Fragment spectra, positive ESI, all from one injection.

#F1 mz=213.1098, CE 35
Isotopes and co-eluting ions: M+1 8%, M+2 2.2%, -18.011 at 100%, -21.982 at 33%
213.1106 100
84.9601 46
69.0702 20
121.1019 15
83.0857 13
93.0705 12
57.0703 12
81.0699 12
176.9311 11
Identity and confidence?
Best ion formula, uncertain: C9H18NaO4+. Retention time: 9.7 min.

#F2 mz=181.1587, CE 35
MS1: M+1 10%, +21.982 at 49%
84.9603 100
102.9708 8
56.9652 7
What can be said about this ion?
Composition C12H21O+; not identified further. May be an in-source fragment. Some main peaks are unassigned, so the spectrum may be mixed. Retention time: 9.7 min.

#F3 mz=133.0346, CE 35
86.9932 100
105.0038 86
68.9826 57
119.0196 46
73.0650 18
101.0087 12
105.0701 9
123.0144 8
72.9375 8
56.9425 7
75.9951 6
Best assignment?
Reads as magnesium adduct ion (MgC3H9O4+). The spectrum may be mixed. Retention time: 9.7 min.

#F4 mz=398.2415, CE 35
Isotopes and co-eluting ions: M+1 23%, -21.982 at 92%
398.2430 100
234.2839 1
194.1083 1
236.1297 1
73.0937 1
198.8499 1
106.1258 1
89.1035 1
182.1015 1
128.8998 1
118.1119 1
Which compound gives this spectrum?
Composition C21H33N3NaO3+; not identified further. Another ion of the same compound would help confirm this. Retention time: 9.7 min.

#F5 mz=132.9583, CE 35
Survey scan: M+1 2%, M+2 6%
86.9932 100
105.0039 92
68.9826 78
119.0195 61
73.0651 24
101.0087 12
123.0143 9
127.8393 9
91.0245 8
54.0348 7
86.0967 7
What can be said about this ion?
No annotation. Retention time: 9.8 min.

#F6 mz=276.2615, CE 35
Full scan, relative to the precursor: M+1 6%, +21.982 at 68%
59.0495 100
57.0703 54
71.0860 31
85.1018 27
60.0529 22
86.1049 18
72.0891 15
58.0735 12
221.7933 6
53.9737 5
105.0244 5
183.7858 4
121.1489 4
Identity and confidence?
Ion C16H35O3+, likely [M+H]+ of C16H34O3; structure open. What was isolated is the M+1 isotope of that ion. Retention time: 9.7 min.

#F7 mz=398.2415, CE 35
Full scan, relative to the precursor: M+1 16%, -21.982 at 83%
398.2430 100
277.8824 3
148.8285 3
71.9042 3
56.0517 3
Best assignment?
Best ion formula, uncertain: C21H33N3NaO3+. Another ion of the same compound would help confirm this. Retention time: 9.8 min.

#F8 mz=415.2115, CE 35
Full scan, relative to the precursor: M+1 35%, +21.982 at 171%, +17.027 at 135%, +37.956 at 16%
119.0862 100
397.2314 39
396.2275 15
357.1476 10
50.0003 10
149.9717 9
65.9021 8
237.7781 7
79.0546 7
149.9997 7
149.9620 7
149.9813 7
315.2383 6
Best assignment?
Best ion formula, uncertain: C24H31O6+. This scan alone may not settle the call. Retention time: 9.8 min.
Structure candidates, most likely first: Schizandrin, COc1cc2c(c(OC)c1OC)-c1c(cc(OC)c(OC)c1OC)CC(C)(O)C(C)C2 as [M+H-H2O]+ (0.29) | Dimethyldibenzylidene sorbitol, Cc1ccc(C2OC3COC(c4ccc(C)c(C)c4)OC3C(C(O)CO)O2)cc1C as [M+H]+ (0.04) | other (0.67)

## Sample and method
Source: Vibrio cholerae
Mass spectrometer: Thermo Fusion Orbitrap
Run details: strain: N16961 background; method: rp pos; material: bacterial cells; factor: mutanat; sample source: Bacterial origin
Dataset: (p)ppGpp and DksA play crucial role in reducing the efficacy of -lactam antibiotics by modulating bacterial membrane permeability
